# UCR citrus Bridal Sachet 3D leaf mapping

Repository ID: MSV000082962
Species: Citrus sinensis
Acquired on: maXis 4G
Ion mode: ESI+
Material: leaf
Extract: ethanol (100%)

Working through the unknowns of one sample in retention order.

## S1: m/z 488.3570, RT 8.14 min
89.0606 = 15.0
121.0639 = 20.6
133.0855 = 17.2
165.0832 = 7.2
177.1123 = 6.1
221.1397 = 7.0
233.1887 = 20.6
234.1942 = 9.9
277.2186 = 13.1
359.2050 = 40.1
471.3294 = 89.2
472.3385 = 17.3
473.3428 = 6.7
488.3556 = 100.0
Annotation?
Likely CC(C)(C)CC(C)(C)c1ccc(OCCOCCOCCOCCOCCOCCO)cc1 (C26H46O7, [M+NH4]+). Class: Benzene and substituted derivatives. A better scan would help confirm this. (p = 0.73).
Assigned peaks: m/z 121.0639 C8H9O+; m/z 359.2050 C18H31O7+ (*c1ccc(OCCOCCOCCOCCOCCOCCO)cc1); m/z 471.3294 C26H47O7+ (loss of NH3); m/z 488.3556 C26H50NO7+ precursor
Structure candidates for C26H46O7 [M+NH4]+, most likely first: CC(C)(C)CC(C)(C)c1ccc(OCCOCCOCCOCCOCCOCCO)cc1, p=73%; none of these, p=27%

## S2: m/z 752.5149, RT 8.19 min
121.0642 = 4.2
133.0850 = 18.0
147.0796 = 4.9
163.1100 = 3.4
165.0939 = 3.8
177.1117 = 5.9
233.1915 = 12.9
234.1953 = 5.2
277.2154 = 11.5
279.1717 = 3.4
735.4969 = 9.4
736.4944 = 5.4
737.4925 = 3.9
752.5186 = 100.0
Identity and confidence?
Ion formula probably C38H74NO13+. A better scan would help confirm this. (p = 0.80).
Assigned peaks: m/z 121.0642 C8H9O+; m/z 147.0796 C10H11O+; m/z 163.1100 C11H15O+; m/z 277.2154 C18H29O2+; m/z 279.1717 C20H23O+; m/z 752.5186 C38H74NO13+ precursor

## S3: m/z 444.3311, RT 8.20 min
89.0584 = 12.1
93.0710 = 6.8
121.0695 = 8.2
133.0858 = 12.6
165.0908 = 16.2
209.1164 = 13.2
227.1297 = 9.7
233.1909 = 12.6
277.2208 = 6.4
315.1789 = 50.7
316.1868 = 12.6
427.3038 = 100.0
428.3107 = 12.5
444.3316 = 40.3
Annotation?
Likely CC(C)(C)CC(C)(C)c1ccc(OCCOCCOCCOCCOCCO)cc1 (C24H42O6, [M+NH4]+). Class: Benzene and substituted derivatives. A better scan would help confirm this. (p = 0.72).
Assigned peaks: m/z 93.0710 C7H9+; m/z 165.0908 C10H13O2+; m/z 209.1164 C12H17O3+; m/z 315.1789 C16H27O6+ (*c1ccc(OCCOCCOCCOCCOCCO)cc1); m/z 427.3038 C24H43O6+ (loss of NH3); m/z 444.3316 C24H46NO6+ precursor
Structure candidates for C24H42O6 [M+NH4]+, most likely first: CC(C)(C)CC(C)(C)c1ccc(OCCOCCOCCOCCOCCO)cc1, p=72%; none of these, p=28%

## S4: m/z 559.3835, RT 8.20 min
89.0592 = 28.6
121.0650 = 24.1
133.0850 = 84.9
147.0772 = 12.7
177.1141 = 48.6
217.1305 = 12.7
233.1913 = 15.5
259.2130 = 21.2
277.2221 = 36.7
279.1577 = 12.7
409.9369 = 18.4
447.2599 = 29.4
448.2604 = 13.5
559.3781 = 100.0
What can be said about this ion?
Ion formula probably C30H55O9+.

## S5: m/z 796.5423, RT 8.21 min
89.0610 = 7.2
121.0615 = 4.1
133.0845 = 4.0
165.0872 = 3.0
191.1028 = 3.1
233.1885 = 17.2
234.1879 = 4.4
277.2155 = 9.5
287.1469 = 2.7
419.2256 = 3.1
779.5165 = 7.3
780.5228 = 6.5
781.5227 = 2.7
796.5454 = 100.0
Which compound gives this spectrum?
Ion formula probably C40H78NO14+. (p = 0.60).
Assigned peaks: m/z 277.2155 C18H29O2+; m/z 287.1469 C14H23O6+; m/z 419.2256 C20H35O9+; m/z 779.5165 C40H75O14+ (loss of NH3); m/z 796.5454 C40H78NO14+ precursor
Structure candidates for C40H74O14 [M+NH4]+, most likely first: Triton X-100.13, CC(C)(C)CC(C)(C)c1ccc(OCCOCCOCCOCCOCCOCCOCCOCCOCCOCCOCCOCCOCCO)cc1, p=14%; CCCCCCCCc1ccc(OCCOCCOCCOCCOCCOCCOCCOCCOCCOCCOCCOCCOCCO)cc1, p=10%; none of these, p=76%

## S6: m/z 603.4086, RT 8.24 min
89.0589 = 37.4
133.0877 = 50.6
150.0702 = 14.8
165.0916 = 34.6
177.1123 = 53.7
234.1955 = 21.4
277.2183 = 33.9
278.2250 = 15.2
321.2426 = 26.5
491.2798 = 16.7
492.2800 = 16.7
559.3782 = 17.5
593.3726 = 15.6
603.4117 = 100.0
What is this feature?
Ion formula probably C32H59O10+. A better scan would help confirm this.

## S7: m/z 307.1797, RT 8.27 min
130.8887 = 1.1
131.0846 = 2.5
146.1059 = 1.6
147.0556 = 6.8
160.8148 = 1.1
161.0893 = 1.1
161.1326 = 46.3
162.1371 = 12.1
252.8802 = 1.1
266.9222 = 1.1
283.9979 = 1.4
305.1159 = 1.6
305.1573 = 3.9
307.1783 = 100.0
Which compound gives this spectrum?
The ion is C20H23N2O+. Class: Diazanaphthalenes. A better scan would help confirm this. (p = 0.98).
Assigned peaks: m/z 131.0846 C10H11+ (loss of C10H12N2O); m/z 147.0556 C8H7N2O+ (loss of C12H16); m/z 161.1326 C12H17+ (loss of C8H6N2O); m/z 307.1783 C20H23N2O+ precursor

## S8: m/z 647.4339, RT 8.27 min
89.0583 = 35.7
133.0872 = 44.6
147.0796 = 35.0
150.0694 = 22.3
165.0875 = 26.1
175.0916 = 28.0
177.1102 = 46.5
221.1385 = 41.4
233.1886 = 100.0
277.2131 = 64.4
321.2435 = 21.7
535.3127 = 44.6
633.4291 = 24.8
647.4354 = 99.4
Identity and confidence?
Ion formula probably C34H63O11+. (p = 0.60).
Assigned peaks: m/z 89.0583 C4H9O2+; m/z 147.0796 C10H11O+; m/z 221.1385 C10H21O5+; m/z 277.2131 C18H29O2+; m/z 321.2435 C20H33O3+; m/z 535.3127 C26H47O11+ (loss of C8H16); m/z 647.4354 C34H63O11+ precursor
Structure candidates for C34H62O11 [M+H]+, most likely first: Oxtoxynol-10, CC(C)(C)CC(C)(C)c1ccc(OCCOCCOCCOCCOCCOCCOCCOCCOCCOCCO)cc1, p=14%; CC(C)(C)c1ccc(OCCOCCOCCOCCOCCOCCOCCOCCOCCOCCO)c(C(C)(C)C)c1, p=9%; none of these, p=77%

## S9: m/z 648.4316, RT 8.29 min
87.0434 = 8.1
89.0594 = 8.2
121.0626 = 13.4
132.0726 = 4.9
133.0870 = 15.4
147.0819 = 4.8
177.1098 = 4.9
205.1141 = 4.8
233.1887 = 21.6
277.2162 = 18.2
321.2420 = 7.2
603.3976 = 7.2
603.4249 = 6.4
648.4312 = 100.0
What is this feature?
Ion formula probably C33H62NO11+. This spectrum alone may not be enough to confirm it. (p = 0.62).
Assigned peaks: m/z 87.0434 C4H7O2+; m/z 89.0594 C4H9O2+; m/z 277.2162 C18H29O2+; m/z 321.2420 C20H33O3+; m/z 648.4312 C33H62NO11+ precursor

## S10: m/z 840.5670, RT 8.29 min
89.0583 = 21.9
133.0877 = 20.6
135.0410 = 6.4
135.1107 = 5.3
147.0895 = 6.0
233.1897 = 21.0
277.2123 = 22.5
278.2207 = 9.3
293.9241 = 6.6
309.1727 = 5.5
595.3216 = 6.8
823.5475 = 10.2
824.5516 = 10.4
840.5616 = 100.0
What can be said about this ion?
Ion formula probably C42H82NO15+. A better scan would help confirm this.

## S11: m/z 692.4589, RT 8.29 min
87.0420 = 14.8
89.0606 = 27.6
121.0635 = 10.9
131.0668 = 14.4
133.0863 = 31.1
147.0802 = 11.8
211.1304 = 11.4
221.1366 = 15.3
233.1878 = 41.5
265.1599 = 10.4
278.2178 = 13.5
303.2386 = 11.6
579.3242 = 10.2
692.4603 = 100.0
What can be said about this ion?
Ion formula probably C36H67O12+. The selected precursor is its M+1 isotope peak.

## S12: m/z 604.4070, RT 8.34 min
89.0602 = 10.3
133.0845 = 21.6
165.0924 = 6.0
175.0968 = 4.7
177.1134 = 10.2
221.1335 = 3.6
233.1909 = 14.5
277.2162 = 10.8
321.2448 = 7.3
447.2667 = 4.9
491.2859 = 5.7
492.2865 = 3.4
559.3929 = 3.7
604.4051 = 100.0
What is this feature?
Ion formula probably C28H62NO10S+. This spectrum alone may not be enough to confirm it. (p = 0.54).
Assigned peaks: m/z 89.0602 C4H9O2+; m/z 165.0924 C7H17O2S+; m/z 175.0968 C8H15O4+; m/z 321.2448 C17H37O3S+; m/z 604.4051 C28H62NO10S+ precursor

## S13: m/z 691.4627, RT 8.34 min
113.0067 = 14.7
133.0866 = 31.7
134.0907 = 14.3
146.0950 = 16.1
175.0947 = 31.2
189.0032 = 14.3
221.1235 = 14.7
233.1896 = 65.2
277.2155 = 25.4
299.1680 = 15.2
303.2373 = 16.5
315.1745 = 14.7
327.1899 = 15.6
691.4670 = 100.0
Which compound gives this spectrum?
Ion formula probably C36H67O12+.

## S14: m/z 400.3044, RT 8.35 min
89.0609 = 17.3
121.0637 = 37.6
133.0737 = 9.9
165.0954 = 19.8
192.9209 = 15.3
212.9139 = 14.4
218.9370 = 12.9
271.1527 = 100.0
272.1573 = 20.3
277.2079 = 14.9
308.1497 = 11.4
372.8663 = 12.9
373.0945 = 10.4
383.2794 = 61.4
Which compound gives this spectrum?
Ion formula probably C22H42NO5+. (p = 0.87).
Assigned peaks: m/z 121.0637 C8H9O+; m/z 271.1527 C14H23O5+ (loss of C8H19N); m/z 383.2794 C22H39O5+ (loss of NH3)

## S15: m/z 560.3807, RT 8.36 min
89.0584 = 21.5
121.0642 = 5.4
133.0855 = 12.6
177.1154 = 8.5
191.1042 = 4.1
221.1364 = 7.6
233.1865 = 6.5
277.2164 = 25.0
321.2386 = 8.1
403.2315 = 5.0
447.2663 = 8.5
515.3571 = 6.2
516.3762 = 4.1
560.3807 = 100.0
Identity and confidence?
Ion formula probably C29H54NO9+. A better scan would help confirm this. (p = 0.90).
Assigned peaks: m/z 89.0584 C4H9O2+; m/z 121.0642 C8H9O+; m/z 191.1042 C12H15O2+; m/z 221.1364 C10H21O5+; m/z 277.2164 C18H29O2+; m/z 321.2386 C20H33O3+; m/z 403.2315 C20H35O8+ (loss of C9H19NO); m/z 515.3571 C28H51O8+ (loss of CH3NO); m/z 560.3807 C29H54NO9+ precursor

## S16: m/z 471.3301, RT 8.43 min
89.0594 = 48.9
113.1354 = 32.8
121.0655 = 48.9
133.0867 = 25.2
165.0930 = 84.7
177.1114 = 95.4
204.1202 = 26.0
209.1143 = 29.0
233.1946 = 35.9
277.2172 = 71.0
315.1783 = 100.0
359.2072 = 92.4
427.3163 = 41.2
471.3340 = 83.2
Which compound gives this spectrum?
Ion formula probably C26H47O7+. Some main peaks are unassigned, so the spectrum may be mixed.

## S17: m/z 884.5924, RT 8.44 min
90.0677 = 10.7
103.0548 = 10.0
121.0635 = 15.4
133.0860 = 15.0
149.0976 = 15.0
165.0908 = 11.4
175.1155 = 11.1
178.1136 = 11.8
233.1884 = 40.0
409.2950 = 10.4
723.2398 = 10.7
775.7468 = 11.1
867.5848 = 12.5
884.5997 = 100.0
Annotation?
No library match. No confident formula. Low-mass fragments fit 103.0548 C8H7+.

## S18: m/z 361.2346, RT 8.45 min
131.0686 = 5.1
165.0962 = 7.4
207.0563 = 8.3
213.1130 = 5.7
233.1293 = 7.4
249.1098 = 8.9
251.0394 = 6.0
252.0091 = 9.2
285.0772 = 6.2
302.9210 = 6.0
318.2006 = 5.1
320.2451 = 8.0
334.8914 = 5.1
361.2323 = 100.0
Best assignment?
Ion formula probably C20H34NaO4+. A better scan would help confirm this.

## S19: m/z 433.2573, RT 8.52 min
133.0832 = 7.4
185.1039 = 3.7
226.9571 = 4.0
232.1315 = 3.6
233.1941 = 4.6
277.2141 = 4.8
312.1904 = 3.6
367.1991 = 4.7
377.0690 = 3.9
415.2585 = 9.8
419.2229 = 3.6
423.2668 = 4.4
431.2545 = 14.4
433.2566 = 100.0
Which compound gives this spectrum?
The ion is C23H38NaO6+. This ion alone may not settle the call.

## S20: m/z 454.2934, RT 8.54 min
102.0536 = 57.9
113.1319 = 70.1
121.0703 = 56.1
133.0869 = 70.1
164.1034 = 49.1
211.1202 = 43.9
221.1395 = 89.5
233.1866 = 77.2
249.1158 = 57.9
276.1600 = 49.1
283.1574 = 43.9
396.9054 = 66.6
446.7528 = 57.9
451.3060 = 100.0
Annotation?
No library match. No confident formula. Low-mass fragments fit 113.1319 C8H17+, 102.0536 C4H8NO2+.

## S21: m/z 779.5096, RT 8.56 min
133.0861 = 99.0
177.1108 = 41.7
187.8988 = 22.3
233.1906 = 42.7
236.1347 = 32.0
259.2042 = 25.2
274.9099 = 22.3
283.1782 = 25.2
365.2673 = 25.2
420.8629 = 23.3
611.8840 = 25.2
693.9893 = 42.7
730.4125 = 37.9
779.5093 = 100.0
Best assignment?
Ion formula probably C40H75O14+. This ion alone may not settle the call. Some main peaks are unassigned, so the spectrum may be mixed.

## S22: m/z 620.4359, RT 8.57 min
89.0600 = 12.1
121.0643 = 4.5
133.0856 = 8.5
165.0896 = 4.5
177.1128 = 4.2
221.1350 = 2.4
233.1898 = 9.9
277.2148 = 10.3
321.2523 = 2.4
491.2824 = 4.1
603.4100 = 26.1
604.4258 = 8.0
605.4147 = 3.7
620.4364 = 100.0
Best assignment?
Tentatively Igepal CA, CC(C)(C)CC(C)(C)c1ccc(OCCOCCOCCOCCOCCOCCOCCOCCOCCO)cc1 (C32H58O10, [M+NH4]+). Class: Benzene and substituted derivatives. (p = 0.55).
Assigned peaks: m/z 89.0600 C4H9O2+; m/z 121.0643 C8H9O+; m/z 165.0896 C10H13O2+; m/z 277.2148 C18H29O2+; m/z 491.2824 C24H43O10+ (loss of C8H19N); m/z 603.4100 C32H59O10+ (loss of NH3); m/z 620.4364 C32H62NO10+ precursor
Structure candidates for C32H58O10 [M+NH4]+, most likely first: Igepal CA, CC(C)(C)CC(C)(C)c1ccc(OCCOCCOCCOCCOCCOCCOCCOCCOCCO)cc1, p=55%; CCCCCCCCc1ccc(OCCOCCOCCOCCOCCOCCOCCOCCOCCO)cc1, p=13%; none of these, p=32%

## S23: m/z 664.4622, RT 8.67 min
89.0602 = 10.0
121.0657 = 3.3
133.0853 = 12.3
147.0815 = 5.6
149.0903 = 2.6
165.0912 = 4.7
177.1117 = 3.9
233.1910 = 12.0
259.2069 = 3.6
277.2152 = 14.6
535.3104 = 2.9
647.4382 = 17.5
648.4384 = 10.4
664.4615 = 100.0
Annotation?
Tentatively Oxtoxynol-10, CC(C)(C)CC(C)(C)c1ccc(OCCOCCOCCOCCOCCOCCOCCOCCOCCOCCO)cc1 (C34H62O11, [M+NH4]+). Class: Benzene and substituted derivatives. (p = 0.57).
Assigned peaks: m/z 89.0602 C4H9O2+; m/z 121.0657 C8H9O+; m/z 165.0912 C10H13O2+; m/z 259.2069 C18H27O+; m/z 277.2152 C18H29O2+; m/z 535.3104 C26H47O11+ (loss of C8H19N); m/z 647.4382 C34H63O11+ (loss of NH3); m/z 664.4615 C34H66NO11+ precursor
Structure candidates for C34H62O11 [M+NH4]+, most likely first: Oxtoxynol-10, CC(C)(C)CC(C)(C)c1ccc(OCCOCCOCCOCCOCCOCCOCCOCCOCCOCCO)cc1, p=57%; CCCCCCCCc1ccc(OCCOCCOCCOCCOCCOCCOCCOCCOCCOCCO)cc1, p=10%; CCCCCC(C)(C)c1ccc(OCCOCCOCCOCCOCCOCCOCCOCCOCCOCCO)cc1, p=4%; none of these, p=29%

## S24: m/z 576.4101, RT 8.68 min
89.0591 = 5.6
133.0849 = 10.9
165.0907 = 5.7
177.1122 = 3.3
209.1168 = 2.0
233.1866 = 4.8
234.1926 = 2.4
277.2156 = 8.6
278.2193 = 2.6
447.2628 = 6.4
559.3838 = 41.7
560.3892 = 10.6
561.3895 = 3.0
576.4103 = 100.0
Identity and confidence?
Likely Anapoe-X-114, CC(C)(C)CC(C)(C)c1ccc(OCCOCCOCCOCCOCCOCCOCCOCCO)cc1 (C30H54O9, [M+NH4]+). (p = 0.74).
Assigned peaks: m/z 89.0591 C4H9O2+ (*CCOCCO); m/z 165.0907 C10H13O2+; m/z 209.1168 C12H17O3+; m/z 277.2156 C18H29O2+ (*CCOCCOc1ccc(C(C)(C)CC(C)(C)C)cc1); m/z 559.3838 C30H55O9+ (loss of NH3); m/z 576.4103 C30H58NO9+ precursor
Structure candidates for C30H54O9 [M+NH4]+, most likely first: Anapoe-X-114, CC(C)(C)CC(C)(C)c1ccc(OCCOCCOCCOCCOCCOCCOCCOCCO)cc1, p=74%; CCCCCCCCc1ccc(OCCOCCOCCOCCOCCOCCOCCOCCO)cc1, p=4%; none of these, p=22%

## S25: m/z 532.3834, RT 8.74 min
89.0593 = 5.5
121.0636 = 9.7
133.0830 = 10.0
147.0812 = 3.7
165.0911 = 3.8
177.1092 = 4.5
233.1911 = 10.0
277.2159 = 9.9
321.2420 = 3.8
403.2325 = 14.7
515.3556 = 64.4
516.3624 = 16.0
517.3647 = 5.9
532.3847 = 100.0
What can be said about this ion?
Likely CC(C)(C)CC(C)(C)c1ccc(OCCOCCOCCOCCOCCOCCOCCO)cc1 (C28H50O8, [M+NH4]+). Class: Benzene and substituted derivatives. (p = 0.76).
Assigned peaks: m/z 121.0636 C8H9O+; m/z 147.0812 C10H11O+; m/z 165.0911 C10H13O2+; m/z 277.2159 C18H29O2+ (*CCOCCOc1ccc(C(C)(C)CC(C)(C)C)cc1); m/z 403.2325 C20H35O8+ (*c1ccc(OCCOCCOCCOCCOCCOCCOCCO)cc1); m/z 515.3556 C28H51O8+ (loss of NH3); m/z 532.3847 C28H54NO8+ precursor
Structure candidates for C28H50O8 [M+NH4]+, most likely first: CC(C)(C)CC(C)(C)c1ccc(OCCOCCOCCOCCOCCOCCOCCO)cc1, p=76%; CCCCCC(C)(C)c1ccc(OCCOCCOCCOCCOCCOCCOCCO)cc1, p=4%; none of these, p=20%

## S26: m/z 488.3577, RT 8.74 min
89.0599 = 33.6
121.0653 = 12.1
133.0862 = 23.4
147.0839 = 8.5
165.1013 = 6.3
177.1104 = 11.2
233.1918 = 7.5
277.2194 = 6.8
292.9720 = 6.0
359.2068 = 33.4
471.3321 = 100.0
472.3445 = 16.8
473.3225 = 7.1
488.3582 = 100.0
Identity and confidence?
C26H50NO7+; most likely C26H46O7 as [M+NH4]+. No structure assigned. A better scan would help confirm this. (p = 0.92).
Assigned peaks: m/z 121.0653 C8H9O+; m/z 359.2068 C18H31O7+ (loss of C8H19N); m/z 471.3321 C26H47O7+ (loss of NH3); m/z 488.3582 C26H50NO7+ precursor
Structure candidates for C26H46O7 [M+NH4]+, most likely first: CC(C)(C)CC(C)(C)c1ccc(OCCOCCOCCOCCOCCOCCO)cc1, p=47%; none of these, p=53%

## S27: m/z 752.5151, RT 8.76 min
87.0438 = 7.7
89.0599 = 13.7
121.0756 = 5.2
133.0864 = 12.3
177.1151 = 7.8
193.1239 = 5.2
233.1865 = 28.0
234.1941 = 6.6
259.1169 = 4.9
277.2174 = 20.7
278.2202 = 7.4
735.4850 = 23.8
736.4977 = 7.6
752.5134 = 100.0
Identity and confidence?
Ion formula probably C38H74NO13+. (p = 0.70).
Assigned peaks: m/z 87.0438 C4H7O2+; m/z 89.0599 C4H9O2+; m/z 259.1169 C12H19O6+; m/z 277.2174 C18H29O2+; m/z 735.4850 C38H71O13+ (loss of NH3); m/z 752.5134 C38H74NO13+ precursor
Structure candidates for C38H70O13 [M+NH4]+, most likely first: CC(C)(C)CC(C)(C)c1ccc(OCCOCCOCCOCCOCCOCCOCCOCCOCCOCCOCCOCCO)cc1, p=9%; CCCCCCCCc1ccc(OCCOCCOCCOCCOCCOCCOCCOCCOCCOCCOCCOCCO)cc1, p=8%; none of these, p=83%

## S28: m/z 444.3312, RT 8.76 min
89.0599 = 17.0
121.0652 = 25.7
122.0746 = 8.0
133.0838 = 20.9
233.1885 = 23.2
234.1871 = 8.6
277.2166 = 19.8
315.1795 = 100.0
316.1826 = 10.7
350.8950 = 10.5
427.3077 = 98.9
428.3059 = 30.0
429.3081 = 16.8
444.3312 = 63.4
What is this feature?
Likely CC(C)(C)CC(C)(C)c1ccc(OCCOCCOCCOCCOCCO)cc1 (C24H42O6, [M+NH4]+). Class: Benzene and substituted derivatives. (p = 0.73).
Assigned peaks: m/z 121.0652 C8H9O+; m/z 315.1795 C16H27O6+ (*c1ccc(OCCOCCOCCOCCOCCO)cc1); m/z 427.3077 C24H43O6+ (loss of NH3); m/z 444.3312 C24H46NO6+ precursor
Structure candidates for C24H42O6 [M+NH4]+, most likely first: CC(C)(C)CC(C)(C)c1ccc(OCCOCCOCCOCCOCCO)cc1, p=73%; CCCCCC(C)(C)c1ccc(OCCOCCOCCOCCOCCO)cc1, p=5%; none of these, p=22%

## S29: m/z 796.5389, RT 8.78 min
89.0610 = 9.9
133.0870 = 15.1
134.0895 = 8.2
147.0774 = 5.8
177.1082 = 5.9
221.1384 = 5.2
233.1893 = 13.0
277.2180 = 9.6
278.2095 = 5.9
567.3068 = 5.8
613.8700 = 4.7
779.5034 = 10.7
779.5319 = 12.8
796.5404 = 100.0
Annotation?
Ion formula probably C40H78NO14+. A better scan would help confirm this.
